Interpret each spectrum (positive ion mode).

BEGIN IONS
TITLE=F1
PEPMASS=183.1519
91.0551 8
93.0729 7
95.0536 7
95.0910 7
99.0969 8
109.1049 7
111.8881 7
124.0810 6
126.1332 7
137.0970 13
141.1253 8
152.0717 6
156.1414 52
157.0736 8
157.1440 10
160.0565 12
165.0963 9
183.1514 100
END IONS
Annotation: Ion formula C10H19N2O+; adduct and structure open. This scan alone may not settle the call. Observed at 3.2 min.

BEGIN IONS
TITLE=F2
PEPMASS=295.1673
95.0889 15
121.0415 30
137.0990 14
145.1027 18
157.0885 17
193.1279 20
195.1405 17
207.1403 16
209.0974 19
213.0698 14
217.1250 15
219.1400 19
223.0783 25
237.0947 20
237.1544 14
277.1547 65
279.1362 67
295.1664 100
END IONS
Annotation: Tentative composition C15H23N2O4+. This spectrum alone may not be enough to confirm it. Observed at 3.2 min.
Peaks: 295.1664 C15H23N2O4+ (precursor); 279.1362 C14H19N2O4+ loss of CH4; 277.1547 C15H21N2O3+ loss of H2O; 219.1400 C14H19O2+ loss of CH4N2O2; 217.1250 C14H17O2+ loss of CH6N2O2; 207.1403 C13H19O2+ loss of C2H4N2O2; 195.1405 C12H19O2+; 157.0885 C8H13O3+; 145.1027 C11H13+; 121.0415 C6H5N2O+

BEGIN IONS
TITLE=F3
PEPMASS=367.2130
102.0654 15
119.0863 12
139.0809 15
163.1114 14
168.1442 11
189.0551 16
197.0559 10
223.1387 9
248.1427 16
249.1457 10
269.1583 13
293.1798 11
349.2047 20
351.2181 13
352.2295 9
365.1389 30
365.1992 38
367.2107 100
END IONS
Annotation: Tentative composition C18H32NaO6+. This ion alone may not settle the call. Observed at 3.2 min.

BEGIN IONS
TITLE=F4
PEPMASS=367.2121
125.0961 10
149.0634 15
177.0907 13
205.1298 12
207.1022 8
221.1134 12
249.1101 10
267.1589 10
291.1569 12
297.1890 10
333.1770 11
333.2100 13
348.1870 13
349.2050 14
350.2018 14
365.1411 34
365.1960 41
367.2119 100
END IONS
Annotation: Tentative composition C18H32NaO6+. This ion alone may not settle the call. Observed at 3.2 min.

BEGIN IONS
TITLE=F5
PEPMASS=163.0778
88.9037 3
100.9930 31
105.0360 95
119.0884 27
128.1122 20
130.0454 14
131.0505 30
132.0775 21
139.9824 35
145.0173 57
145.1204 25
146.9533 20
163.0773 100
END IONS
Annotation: Tentative composition C10H11O2+. This scan alone may not settle the call. Observed at 3.2 min.

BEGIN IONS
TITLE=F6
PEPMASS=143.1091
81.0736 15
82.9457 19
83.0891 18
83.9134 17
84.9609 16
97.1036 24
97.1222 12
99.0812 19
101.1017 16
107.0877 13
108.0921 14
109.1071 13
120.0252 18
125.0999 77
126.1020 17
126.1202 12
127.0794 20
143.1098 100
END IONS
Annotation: Precursor loses 2 H2O to 107.0877, CH2O2 to 97.1036. By mass alone: 97.1036 C7H13+. Observed at 3.4 min.

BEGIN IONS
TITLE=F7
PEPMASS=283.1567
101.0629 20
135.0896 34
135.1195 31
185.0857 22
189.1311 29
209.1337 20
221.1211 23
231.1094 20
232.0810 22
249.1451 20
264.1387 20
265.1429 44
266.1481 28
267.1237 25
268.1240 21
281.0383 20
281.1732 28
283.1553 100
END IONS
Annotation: Tentative composition C15H23O5+. This scan alone may not settle the call. Much of the strong signal is not assigned to this ion. Observed at 3.4 min.

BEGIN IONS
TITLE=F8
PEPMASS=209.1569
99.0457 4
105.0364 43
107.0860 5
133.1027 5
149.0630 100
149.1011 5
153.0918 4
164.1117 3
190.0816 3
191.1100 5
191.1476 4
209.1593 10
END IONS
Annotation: Ion formula C13H21O2+; adduct and structure open. This scan alone may not settle the call. Much of the strong signal is not assigned to this ion. Observed at 3.4 min.

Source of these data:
Sample origin: Homo sapiens
Mass spectrometer: maXis
Preparation in this study: Swab samples, reversed-phase C18 column, positive ion mode LC-MS on a maXis qTOF instrument.
Sample: method: C18 column, positive mode, maXis; material: skin swab, chest
Dataset: Surferbiome Morocco
MassIVE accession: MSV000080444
